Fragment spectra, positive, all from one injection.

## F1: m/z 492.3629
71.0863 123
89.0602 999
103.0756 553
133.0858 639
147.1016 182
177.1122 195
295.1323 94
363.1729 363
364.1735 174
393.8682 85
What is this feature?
Low-mass fragments fit 103.0756 C5H11O2+, 89.0602 C4H9O2+, 71.0863 C5H11+. Commonly read as 89.0602 (polyethylene glycol unit), though other structures fit. No formula scored well. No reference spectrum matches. Eluted at 20.0 min.

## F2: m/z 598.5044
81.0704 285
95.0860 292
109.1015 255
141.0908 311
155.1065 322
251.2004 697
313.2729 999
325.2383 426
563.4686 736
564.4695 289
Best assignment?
Low-mass fragments fit 109.1015 C8H13+, 95.0860 C7H11+, 81.0704 C6H9+. No formula scored well. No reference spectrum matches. Eluted at 20.0 min.

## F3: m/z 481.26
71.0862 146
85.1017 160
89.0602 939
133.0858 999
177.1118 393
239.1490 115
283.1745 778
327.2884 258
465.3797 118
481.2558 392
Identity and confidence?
Low-mass fragments fit 89.0602 C4H9O2+, 85.1017 C6H13+, 71.0862 C5H11+. Commonly read as 89.0602 (polyethylene glycol unit), though other structures fit. No formula scored well. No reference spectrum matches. Eluted at 20.1 min.

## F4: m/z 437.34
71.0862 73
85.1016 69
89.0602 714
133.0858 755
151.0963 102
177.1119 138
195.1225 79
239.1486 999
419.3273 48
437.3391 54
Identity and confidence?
Low-mass fragments fit 89.0602 C4H9O2+, 85.1016 C6H13+, 71.0862 C5H11+. Commonly read as 89.0602 (polyethylene glycol unit), though other structures fit. No formula scored well. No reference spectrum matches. Eluted at 20.6 min.

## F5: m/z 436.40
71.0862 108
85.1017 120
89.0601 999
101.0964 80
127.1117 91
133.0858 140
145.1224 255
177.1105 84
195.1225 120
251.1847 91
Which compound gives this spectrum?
Low-mass fragments fit 145.1224 C8H17O2+, 101.0964 C6H13O+, 89.0601 C4H9O2+, 85.1017 C6H13+, 71.0862 C5H11+. Commonly read as 89.0601 (polyethylene glycol unit), though other structures fit. No formula scored well. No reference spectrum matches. Eluted at 20.5 min.

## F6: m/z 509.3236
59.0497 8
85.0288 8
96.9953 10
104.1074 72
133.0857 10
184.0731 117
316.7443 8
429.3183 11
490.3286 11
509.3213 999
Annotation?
Low-mass fragments fit 104.1074 C5H14NO+, 85.0288 C4H5O2+, 59.0497 C3H7O+. Commonly read as 104.1074 (choline), though other structures fit. No formula scored well. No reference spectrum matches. Eluted at 20.0 min.

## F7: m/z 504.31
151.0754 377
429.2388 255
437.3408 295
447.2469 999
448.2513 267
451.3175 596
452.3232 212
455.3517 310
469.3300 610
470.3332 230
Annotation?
No formula scored well. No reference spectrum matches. Eluted at 19.9 min.

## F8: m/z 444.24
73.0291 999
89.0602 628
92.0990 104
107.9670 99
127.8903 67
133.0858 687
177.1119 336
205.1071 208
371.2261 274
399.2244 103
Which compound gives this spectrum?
Low-mass fragments fit 89.0602 C4H9O2+, 73.0291 C3H5O2+. Commonly read as 89.0602 (polyethylene glycol unit), though other structures fit. No formula scored well. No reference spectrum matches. Eluted at 20.0 min.

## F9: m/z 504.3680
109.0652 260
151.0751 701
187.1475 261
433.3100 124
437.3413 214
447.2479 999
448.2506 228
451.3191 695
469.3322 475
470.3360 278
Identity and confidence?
Low-mass fragments fit 109.0652 C7H9O+. No formula scored well. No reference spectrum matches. Eluted at 19.9 min.

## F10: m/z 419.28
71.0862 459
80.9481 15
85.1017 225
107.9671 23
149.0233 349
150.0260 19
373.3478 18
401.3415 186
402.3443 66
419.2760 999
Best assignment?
Low-mass fragments fit 85.1017 C6H13+, 71.0862 C5H11+. No formula scored well. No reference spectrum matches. Eluted at 20.1 min.

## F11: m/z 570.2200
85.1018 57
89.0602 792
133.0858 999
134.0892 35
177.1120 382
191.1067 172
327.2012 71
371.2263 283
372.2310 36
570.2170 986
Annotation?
Low-mass fragments fit 89.0602 C4H9O2+, 85.1018 C6H13+. Commonly read as 89.0602 (polyethylene glycol unit), though other structures fit. No formula scored well. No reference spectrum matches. Eluted at 20.3 min.

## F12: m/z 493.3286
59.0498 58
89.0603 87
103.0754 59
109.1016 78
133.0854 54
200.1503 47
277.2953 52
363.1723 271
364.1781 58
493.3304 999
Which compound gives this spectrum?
Low-mass fragments fit 109.1016 C8H13+, 103.0754 C5H11O2+, 89.0603 C4H9O2+, 59.0498 C3H7O+. Commonly read as 89.0603 (polyethylene glycol unit), though other structures fit. No formula scored well. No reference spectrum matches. Eluted at 20.0 min.

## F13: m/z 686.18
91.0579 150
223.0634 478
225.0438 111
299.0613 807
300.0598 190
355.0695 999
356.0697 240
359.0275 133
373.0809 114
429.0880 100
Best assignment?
Reads as siloxane background ion. Confidence 0.95. Eluted at 20.2 min.

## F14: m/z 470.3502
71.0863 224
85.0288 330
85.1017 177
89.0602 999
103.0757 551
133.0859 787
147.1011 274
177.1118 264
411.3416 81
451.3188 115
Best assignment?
Low-mass fragments fit 103.0757 C5H11O2+, 89.0602 C4H9O2+, 85.1017 C6H13+, 85.0288 C4H5O2+, 71.0863 C5H11+. Commonly read as 89.0602 (polyethylene glycol unit), though other structures fit. No formula scored well. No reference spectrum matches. Eluted at 20.1 min.

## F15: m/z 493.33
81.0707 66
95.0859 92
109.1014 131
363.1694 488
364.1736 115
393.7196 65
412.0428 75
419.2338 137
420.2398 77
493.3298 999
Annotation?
Low-mass fragments fit 109.1014 C8H13+, 95.0859 C7H11+, 81.0707 C6H9+. No formula scored well. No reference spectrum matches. Eluted at 20.4 min.

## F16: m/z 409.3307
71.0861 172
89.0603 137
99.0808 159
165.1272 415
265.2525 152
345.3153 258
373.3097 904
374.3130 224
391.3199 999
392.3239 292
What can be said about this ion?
Low-mass fragments fit 99.0808 C6H11O+, 89.0603 C4H9O2+, 71.0861 C5H11+. No formula scored well. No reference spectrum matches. Eluted at 20.5 min.

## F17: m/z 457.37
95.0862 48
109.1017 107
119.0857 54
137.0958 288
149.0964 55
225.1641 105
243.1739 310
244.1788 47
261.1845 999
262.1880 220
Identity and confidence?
Low-mass fragments fit 149.0964 C10H13O+, 119.0857 C9H11+, 109.1017 C8H13+. No formula scored well. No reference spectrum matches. Eluted at 19.9 min.

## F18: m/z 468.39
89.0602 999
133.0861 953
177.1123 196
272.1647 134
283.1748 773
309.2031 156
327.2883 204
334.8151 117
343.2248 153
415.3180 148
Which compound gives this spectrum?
Low-mass fragments fit 133.0861 C6H13O3+, 89.0602 C4H9O2+. Commonly read as 133.0861 (polyethylene glycol unit), 89.0602 (polyethylene glycol unit), though other structures fit. No formula scored well. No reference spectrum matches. Eluted at 20.5 min.

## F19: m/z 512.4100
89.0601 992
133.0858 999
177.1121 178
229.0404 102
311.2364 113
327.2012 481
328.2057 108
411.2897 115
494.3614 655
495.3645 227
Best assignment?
Low-mass fragments fit 89.0601 C4H9O2+. Commonly read as 89.0601 (polyethylene glycol unit), though other structures fit. No formula scored well. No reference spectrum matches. Eluted at 19.9 min.

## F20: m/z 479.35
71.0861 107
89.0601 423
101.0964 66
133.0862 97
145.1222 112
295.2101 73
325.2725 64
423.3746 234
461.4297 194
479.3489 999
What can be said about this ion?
Low-mass fragments fit 133.0862 C6H13O3+, 101.0964 C6H13O+, 89.0601 C4H9O2+, 71.0861 C5H11+. Commonly read as 133.0862 (polyethylene glycol unit), 89.0601 (polyethylene glycol unit), though other structures fit. No formula scored well. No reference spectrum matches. Eluted at 20.0 min.

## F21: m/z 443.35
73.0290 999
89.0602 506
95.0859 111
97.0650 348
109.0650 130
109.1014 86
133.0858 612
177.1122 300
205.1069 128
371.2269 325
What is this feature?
Low-mass fragments fit 109.1014 C8H13+, 109.0650 C7H9O+, 97.0650 C6H9O+, 95.0859 C7H11+, 89.0602 C4H9O2+, 73.0290 C3H5O2+. Commonly read as 89.0602 (polyethylene glycol unit), though other structures fit. No formula scored well. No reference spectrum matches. Eluted at 20.4 min.

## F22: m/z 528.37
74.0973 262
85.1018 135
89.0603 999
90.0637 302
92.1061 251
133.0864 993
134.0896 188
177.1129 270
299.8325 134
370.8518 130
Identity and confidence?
Low-mass fragments fit 133.0864 C6H13O3+, 89.0603 C4H9O2+, 85.1018 C6H13+. Commonly read as 133.0864 (polyethylene glycol unit), 89.0603 (polyethylene glycol unit), though other structures fit. No formula scored well. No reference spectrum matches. Eluted at 19.9 min.

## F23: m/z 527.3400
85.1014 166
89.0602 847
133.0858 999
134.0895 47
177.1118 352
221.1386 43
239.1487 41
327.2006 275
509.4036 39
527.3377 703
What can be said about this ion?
Low-mass fragments fit 89.0602 C4H9O2+, 85.1014 C6H13+. Commonly read as 89.0602 (polyethylene glycol unit), though other structures fit. No formula scored well. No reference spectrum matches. Eluted at 19.9 min.

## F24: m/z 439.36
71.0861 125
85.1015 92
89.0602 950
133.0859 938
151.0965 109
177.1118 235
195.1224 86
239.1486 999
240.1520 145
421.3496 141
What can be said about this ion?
Low-mass fragments fit 89.0602 C4H9O2+, 85.1015 C6H13+, 71.0861 C5H11+. Commonly read as 89.0602 (polyethylene glycol unit), though other structures fit. No formula scored well. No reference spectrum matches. Eluted at 20.4 min.

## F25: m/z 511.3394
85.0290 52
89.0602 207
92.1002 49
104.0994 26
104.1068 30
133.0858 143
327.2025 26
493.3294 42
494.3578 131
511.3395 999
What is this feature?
Low-mass fragments fit 104.1068 C5H14NO+, 89.0602 C4H9O2+, 85.0290 C4H5O2+. Commonly read as 89.0602 (polyethylene glycol unit), though other structures fit. No formula scored well. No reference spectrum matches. Eluted at 20.3 min.

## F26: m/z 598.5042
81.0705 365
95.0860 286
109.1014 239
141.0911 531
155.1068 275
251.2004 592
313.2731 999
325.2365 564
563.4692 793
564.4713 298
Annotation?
Low-mass fragments fit 155.1068 C9H15O2+, 141.0911 C8H13O2+, 109.1014 C8H13+, 95.0860 C7H11+, 81.0705 C6H9+. No formula scored well. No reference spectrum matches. Eluted at 20.4 min.

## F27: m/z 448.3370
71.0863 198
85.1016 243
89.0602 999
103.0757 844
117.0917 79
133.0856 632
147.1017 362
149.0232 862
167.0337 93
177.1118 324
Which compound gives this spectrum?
Low-mass fragments fit 147.1017 C7H15O3+, 117.0917 C6H13O2+, 103.0757 C5H11O2+, 89.0602 C4H9O2+, 85.1016 C6H13+, 71.0863 C5H11+. Commonly read as 89.0602 (polyethylene glycol unit), though other structures fit. No formula scored well. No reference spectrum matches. Eluted at 20.3 min.

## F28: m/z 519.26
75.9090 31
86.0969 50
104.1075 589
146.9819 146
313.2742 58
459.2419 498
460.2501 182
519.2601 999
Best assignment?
Low-mass fragments fit 104.1075 C5H14NO+, 86.0969 C5H12N+. Commonly read as 104.1075 (choline), though other structures fit. No formula scored well. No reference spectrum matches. Eluted at 20.2 min.

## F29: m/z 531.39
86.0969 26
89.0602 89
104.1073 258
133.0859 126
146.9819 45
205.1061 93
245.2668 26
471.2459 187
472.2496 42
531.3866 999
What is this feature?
Low-mass fragments fit 104.1073 C5H14NO+, 89.0602 C4H9O2+, 86.0969 C5H12N+. Commonly read as 104.1073 (choline), 89.0602 (polyethylene glycol unit), though other structures fit. No formula scored well. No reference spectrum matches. Eluted at 20.3 min.

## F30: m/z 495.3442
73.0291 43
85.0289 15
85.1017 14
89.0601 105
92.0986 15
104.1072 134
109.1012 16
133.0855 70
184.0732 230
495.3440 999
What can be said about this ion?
Low-mass fragments fit 109.1012 C8H13+, 104.1072 C5H14NO+, 89.0601 C4H9O2+, 85.1017 C6H13+, 85.0289 C4H5O2+, 73.0291 C3H5O2+. Commonly read as 104.1072 (choline), 89.0601 (polyethylene glycol unit), though other structures fit. No formula scored well. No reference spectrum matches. Eluted at 20.6 min.

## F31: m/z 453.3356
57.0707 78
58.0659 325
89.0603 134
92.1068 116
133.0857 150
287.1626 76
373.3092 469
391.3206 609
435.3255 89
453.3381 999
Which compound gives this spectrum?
Low-mass fragments fit 89.0603 C4H9O2+, 58.0659 C3H8N+, 57.0707 C4H9+. Commonly read as 89.0603 (polyethylene glycol unit), though other structures fit. No formula scored well. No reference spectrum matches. Eluted at 20.5 min.

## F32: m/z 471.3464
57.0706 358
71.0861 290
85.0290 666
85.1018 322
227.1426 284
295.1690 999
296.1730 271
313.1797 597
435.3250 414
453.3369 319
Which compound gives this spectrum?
Low-mass fragments fit 85.1018 C6H13+, 85.0290 C4H5O2+, 71.0861 C5H11+, 57.0706 C4H9+. No formula scored well. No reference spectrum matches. Eluted at 20.0 min.

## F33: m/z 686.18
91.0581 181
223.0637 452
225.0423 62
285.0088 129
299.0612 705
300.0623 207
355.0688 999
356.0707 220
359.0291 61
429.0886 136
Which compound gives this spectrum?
Reads as siloxane background ion. Confidence 0.95. Eluted at 20.6 min.

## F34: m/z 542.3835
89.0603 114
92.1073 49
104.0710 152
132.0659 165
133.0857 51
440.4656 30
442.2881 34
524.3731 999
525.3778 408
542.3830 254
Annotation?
Low-mass fragments fit 132.0659 C5H10NO3+, 104.0710 C4H10NO2+, 89.0603 C4H9O2+. No formula scored well. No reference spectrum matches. Eluted at 20.1 min.

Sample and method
Sample origin: Theonella swinhoei
Mass spectrometer: Q Exactive
Preparation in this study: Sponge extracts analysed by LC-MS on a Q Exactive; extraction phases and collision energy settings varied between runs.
Dataset: Theonella swinhoei (white chemotype)
Repository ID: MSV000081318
